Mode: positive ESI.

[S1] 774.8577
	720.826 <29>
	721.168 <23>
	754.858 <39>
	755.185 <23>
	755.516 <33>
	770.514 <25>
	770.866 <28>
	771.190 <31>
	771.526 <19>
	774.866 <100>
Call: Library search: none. No confident formula. Mass differences fit 3 H2O to 720.826. Retention 10.1 min.

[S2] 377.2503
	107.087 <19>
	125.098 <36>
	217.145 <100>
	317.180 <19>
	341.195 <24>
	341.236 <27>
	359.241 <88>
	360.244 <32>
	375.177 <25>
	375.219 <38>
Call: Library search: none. No confident formula. Retention 3.8 min.

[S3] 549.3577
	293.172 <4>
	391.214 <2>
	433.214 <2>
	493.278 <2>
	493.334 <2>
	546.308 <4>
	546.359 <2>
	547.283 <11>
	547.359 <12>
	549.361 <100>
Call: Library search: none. No confident formula. Retention 4.3 min.

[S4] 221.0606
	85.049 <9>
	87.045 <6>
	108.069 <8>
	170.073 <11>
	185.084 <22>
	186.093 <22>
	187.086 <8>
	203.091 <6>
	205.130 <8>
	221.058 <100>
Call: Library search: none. No confident formula. Mass differences fit HCl to 185.084. Retention 0.9 min.
